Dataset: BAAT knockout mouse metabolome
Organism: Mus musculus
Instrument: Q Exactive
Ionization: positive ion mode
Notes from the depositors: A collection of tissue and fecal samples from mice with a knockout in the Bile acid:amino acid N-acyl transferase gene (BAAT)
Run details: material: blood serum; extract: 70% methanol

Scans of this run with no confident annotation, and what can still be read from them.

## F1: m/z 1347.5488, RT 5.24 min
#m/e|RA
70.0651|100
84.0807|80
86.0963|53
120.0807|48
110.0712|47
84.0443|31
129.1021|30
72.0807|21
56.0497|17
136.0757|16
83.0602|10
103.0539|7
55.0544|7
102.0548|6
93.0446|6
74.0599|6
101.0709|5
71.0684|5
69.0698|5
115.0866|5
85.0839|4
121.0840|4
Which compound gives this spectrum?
Low-mass fragments fit 136.0757 C8H10NO+, 129.1021 C6H13N2O+, 120.0807 C8H10N+, 110.0712 C5H8N3+, 103.0539 C8H7+, 102.0548 C4H8NO2+, 101.0709 C4H9N2O+, 93.0446 C5H5N2+, 86.0963 C5H12N+, 84.0807 C5H10N+, 84.0443 C4H6NO+, 83.0602 C4H7N2+, 74.0599 C3H8NO+, 72.0807 C4H10N+, 70.0651 C4H8N+, 56.0497 C3H6N+, 55.0544 C4H7+.

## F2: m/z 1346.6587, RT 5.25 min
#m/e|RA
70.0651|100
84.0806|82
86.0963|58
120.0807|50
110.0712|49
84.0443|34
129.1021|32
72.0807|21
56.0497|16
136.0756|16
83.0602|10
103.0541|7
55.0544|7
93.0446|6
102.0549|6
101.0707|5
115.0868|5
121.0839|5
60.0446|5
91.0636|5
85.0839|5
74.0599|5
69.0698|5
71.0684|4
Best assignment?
Low-mass fragments fit 136.0756 C8H10NO+, 129.1021 C6H13N2O+, 120.0807 C8H10N+, 115.0868 C5H11N2O+, 110.0712 C5H8N3+, 103.0541 C8H7+, 102.0549 C4H8NO2+, 101.0707 C4H9N2O+, 93.0446 C5H5N2+, 86.0963 C5H12N+, 84.0806 C5H10N+, 84.0443 C4H6NO+, 83.0602 C4H7N2+, 72.0807 C4H10N+, 70.0651 C4H8N+, 60.0446 C2H6NO+, 56.0497 C3H6N+, 55.0544 C4H7+.

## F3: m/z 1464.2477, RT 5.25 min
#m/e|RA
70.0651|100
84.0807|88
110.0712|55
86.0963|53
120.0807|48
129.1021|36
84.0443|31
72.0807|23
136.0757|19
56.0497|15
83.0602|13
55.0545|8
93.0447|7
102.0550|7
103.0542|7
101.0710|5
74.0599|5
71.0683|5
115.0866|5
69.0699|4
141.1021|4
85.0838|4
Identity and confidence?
Low-mass fragments fit 136.0757 C8H10NO+, 129.1021 C6H13N2O+, 120.0807 C8H10N+, 110.0712 C5H8N3+, 103.0542 C8H7+, 102.0550 C4H8NO2+, 101.0710 C4H9N2O+, 93.0447 C5H5N2+, 86.0963 C5H12N+, 84.0807 C5H10N+, 84.0443 C4H6NO+, 83.0602 C4H7N2+, 74.0599 C3H8NO+, 72.0807 C4H10N+, 70.0651 C4H8N+, 56.0497 C3H6N+, 55.0545 C4H7+.

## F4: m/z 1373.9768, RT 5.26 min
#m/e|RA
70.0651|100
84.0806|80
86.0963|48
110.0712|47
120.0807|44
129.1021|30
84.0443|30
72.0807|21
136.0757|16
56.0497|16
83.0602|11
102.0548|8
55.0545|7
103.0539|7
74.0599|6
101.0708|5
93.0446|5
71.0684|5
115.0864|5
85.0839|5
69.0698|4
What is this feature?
Low-mass fragments fit 136.0757 C8H10NO+, 129.1021 C6H13N2O+, 120.0807 C8H10N+, 110.0712 C5H8N3+, 103.0539 C8H7+, 102.0548 C4H8NO2+, 101.0708 C4H9N2O+, 93.0446 C5H5N2+, 86.0963 C5H12N+, 84.0806 C5H10N+, 84.0443 C4H6NO+, 83.0602 C4H7N2+, 74.0599 C3H8NO+, 72.0807 C4H10N+, 70.0651 C4H8N+, 56.0497 C3H6N+, 55.0545 C4H7+.

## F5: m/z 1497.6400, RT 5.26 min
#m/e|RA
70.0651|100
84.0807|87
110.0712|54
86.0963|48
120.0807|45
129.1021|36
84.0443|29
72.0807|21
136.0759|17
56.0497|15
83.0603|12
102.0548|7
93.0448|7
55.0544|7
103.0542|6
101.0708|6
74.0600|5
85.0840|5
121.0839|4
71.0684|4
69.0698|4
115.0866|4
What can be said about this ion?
Low-mass fragments fit 136.0759 C8H10NO+, 129.1021 C6H13N2O+, 120.0807 C8H10N+, 110.0712 C5H8N3+, 103.0542 C8H7+, 102.0548 C4H8NO2+, 101.0708 C4H9N2O+, 93.0448 C5H5N2+, 86.0963 C5H12N+, 84.0807 C5H10N+, 84.0443 C4H6NO+, 83.0603 C4H7N2+, 72.0807 C4H10N+, 70.0651 C4H8N+, 56.0497 C3H6N+, 55.0544 C4H7+.

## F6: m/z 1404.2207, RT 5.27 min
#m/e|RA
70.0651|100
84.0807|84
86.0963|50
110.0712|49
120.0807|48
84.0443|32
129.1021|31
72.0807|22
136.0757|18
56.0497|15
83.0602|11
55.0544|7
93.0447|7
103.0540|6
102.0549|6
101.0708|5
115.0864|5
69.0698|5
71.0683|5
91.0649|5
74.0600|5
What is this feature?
Low-mass fragments fit 136.0757 C8H10NO+, 129.1021 C6H13N2O+, 120.0807 C8H10N+, 115.0864 C5H11N2O+, 110.0712 C5H8N3+, 103.0540 C8H7+, 102.0549 C4H8NO2+, 101.0708 C4H9N2O+, 93.0447 C5H5N2+, 86.0963 C5H12N+, 84.0807 C5H10N+, 84.0443 C4H6NO+, 83.0602 C4H7N2+, 72.0807 C4H10N+, 70.0651 C4H8N+, 69.0698 C5H9+, 56.0497 C3H6N+, 55.0544 C4H7+.

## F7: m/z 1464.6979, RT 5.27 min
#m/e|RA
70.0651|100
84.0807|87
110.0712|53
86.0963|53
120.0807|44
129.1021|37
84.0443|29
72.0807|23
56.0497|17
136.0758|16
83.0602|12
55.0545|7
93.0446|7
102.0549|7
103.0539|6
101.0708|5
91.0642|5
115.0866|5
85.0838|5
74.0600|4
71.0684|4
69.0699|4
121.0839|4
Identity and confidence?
Low-mass fragments fit 136.0758 C8H10NO+, 129.1021 C6H13N2O+, 120.0807 C8H10N+, 110.0712 C5H8N3+, 103.0539 C8H7+, 102.0549 C4H8NO2+, 101.0708 C4H9N2O+, 93.0446 C5H5N2+, 86.0963 C5H12N+, 84.0807 C5H10N+, 84.0443 C4H6NO+, 83.0602 C4H7N2+, 72.0807 C4H10N+, 70.0651 C4H8N+, 56.0497 C3H6N+, 55.0545 C4H7+.

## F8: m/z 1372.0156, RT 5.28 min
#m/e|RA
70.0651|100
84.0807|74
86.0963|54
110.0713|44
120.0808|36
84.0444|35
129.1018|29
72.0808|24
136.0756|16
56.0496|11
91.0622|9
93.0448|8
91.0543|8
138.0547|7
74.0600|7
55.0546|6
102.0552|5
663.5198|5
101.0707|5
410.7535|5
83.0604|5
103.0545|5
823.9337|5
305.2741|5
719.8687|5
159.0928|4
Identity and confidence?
Low-mass fragments fit 138.0547 C7H8NO2+, 136.0756 C8H10NO+, 129.1018 C6H13N2O+, 120.0808 C8H10N+, 110.0713 C5H8N3+, 102.0552 C4H8NO2+, 101.0707 C4H9N2O+, 93.0448 C5H5N2+, 91.0543 C7H7+, 86.0963 C5H12N+, 84.0807 C5H10N+, 84.0444 C4H6NO+, 74.0600 C3H8NO+, 72.0808 C4H10N+, 70.0651 C4H8N+, 56.0496 C3H6N+, 55.0546 C4H7+.

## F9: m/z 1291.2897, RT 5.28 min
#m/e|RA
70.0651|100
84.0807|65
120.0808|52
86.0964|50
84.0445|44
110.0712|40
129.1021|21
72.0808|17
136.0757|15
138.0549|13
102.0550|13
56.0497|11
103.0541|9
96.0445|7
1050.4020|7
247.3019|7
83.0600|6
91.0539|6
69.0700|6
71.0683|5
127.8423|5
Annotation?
Low-mass fragments fit 138.0549 C7H8NO2+, 136.0757 C8H10NO+, 129.1021 C6H13N2O+, 120.0808 C8H10N+, 110.0712 C5H8N3+, 103.0541 C8H7+, 102.0550 C4H8NO2+, 96.0445 C5H6NO+, 91.0539 C7H7+, 86.0964 C5H12N+, 84.0807 C5H10N+, 84.0445 C4H6NO+, 83.0600 C4H7N2+, 72.0808 C4H10N+, 70.0651 C4H8N+, 69.0700 C5H9+, 56.0497 C3H6N+.

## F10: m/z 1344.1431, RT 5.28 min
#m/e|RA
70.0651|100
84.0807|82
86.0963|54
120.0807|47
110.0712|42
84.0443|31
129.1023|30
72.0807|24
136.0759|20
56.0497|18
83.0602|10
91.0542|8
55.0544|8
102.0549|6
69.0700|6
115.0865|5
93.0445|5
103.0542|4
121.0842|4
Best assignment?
Low-mass fragments fit 136.0759 C8H10NO+, 129.1023 C6H13N2O+, 120.0807 C8H10N+, 115.0865 C5H11N2O+, 110.0712 C5H8N3+, 102.0549 C4H8NO2+, 93.0445 C5H5N2+, 91.0542 C7H7+, 86.0963 C5H12N+, 84.0807 C5H10N+, 84.0443 C4H6NO+, 83.0602 C4H7N2+, 72.0807 C4H10N+, 70.0651 C4H8N+, 69.0700 C5H9+, 56.0497 C3H6N+, 55.0544 C4H7+.

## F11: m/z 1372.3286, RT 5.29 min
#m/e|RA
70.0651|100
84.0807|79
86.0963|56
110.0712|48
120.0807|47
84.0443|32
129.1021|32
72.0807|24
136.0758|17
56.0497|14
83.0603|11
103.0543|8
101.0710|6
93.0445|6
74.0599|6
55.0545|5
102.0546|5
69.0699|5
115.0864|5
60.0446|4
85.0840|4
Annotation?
Low-mass fragments fit 136.0758 C8H10NO+, 129.1021 C6H13N2O+, 120.0807 C8H10N+, 110.0712 C5H8N3+, 103.0543 C8H7+, 102.0546 C4H8NO2+, 101.0710 C4H9N2O+, 93.0445 C5H5N2+, 86.0963 C5H12N+, 84.0807 C5H10N+, 84.0443 C4H6NO+, 83.0603 C4H7N2+, 74.0599 C3H8NO+, 72.0807 C4H10N+, 70.0651 C4H8N+, 56.0497 C3H6N+, 55.0545 C4H7+.

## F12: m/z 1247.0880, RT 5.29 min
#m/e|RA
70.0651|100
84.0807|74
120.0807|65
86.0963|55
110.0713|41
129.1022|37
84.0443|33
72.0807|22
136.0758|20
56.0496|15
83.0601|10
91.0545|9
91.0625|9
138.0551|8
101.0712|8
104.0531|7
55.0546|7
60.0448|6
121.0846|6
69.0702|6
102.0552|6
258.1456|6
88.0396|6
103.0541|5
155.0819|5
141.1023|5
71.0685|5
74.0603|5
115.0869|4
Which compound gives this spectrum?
Low-mass fragments fit 138.0551 C7H8NO2+, 136.0758 C8H10NO+, 129.1022 C6H13N2O+, 120.0807 C8H10N+, 110.0713 C5H8N3+, 102.0552 C4H8NO2+, 101.0712 C4H9N2O+, 91.0545 C7H7+, 88.0396 C3H6NO2+, 86.0963 C5H12N+, 84.0807 C5H10N+, 84.0443 C4H6NO+, 83.0601 C4H7N2+, 72.0807 C4H10N+, 70.0651 C4H8N+, 69.0702 C5H9+, 60.0448 C2H6NO+, 56.0496 C3H6N+, 55.0546 C4H7+.

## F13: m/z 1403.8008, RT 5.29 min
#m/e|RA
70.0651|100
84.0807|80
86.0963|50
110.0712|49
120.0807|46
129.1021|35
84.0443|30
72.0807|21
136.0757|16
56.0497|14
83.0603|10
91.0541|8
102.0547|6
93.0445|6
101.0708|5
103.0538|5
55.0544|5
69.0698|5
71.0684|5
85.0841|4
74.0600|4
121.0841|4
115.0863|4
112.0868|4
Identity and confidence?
Low-mass fragments fit 136.0757 C8H10NO+, 129.1021 C6H13N2O+, 120.0807 C8H10N+, 110.0712 C5H8N3+, 102.0547 C4H8NO2+, 101.0708 C4H9N2O+, 93.0445 C5H5N2+, 91.0541 C7H7+, 86.0963 C5H12N+, 84.0807 C5H10N+, 84.0443 C4H6NO+, 83.0603 C4H7N2+, 72.0807 C4H10N+, 70.0651 C4H8N+, 56.0497 C3H6N+.

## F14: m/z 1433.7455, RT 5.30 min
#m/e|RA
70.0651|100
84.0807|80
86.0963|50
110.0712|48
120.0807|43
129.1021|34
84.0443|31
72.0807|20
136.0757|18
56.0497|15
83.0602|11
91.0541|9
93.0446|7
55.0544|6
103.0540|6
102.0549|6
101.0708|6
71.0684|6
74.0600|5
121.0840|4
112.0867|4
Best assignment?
Low-mass fragments fit 136.0757 C8H10NO+, 129.1021 C6H13N2O+, 120.0807 C8H10N+, 110.0712 C5H8N3+, 103.0540 C8H7+, 102.0549 C4H8NO2+, 101.0708 C4H9N2O+, 93.0446 C5H5N2+, 91.0541 C7H7+, 86.0963 C5H12N+, 84.0807 C5H10N+, 84.0443 C4H6NO+, 83.0602 C4H7N2+, 72.0807 C4H10N+, 70.0651 C4H8N+, 56.0497 C3H6N+, 55.0544 C4H7+.

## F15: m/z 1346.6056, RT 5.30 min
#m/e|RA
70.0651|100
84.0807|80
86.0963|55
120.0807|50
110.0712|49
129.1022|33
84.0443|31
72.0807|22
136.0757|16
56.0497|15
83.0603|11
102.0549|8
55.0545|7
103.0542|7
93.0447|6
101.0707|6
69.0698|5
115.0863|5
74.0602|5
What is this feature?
Low-mass fragments fit 136.0757 C8H10NO+, 129.1022 C6H13N2O+, 120.0807 C8H10N+, 110.0712 C5H8N3+, 103.0542 C8H7+, 102.0549 C4H8NO2+, 101.0707 C4H9N2O+, 93.0447 C5H5N2+, 86.0963 C5H12N+, 84.0807 C5H10N+, 84.0443 C4H6NO+, 83.0603 C4H7N2+, 72.0807 C4H10N+, 70.0651 C4H8N+, 69.0698 C5H9+, 56.0497 C3H6N+, 55.0545 C4H7+.
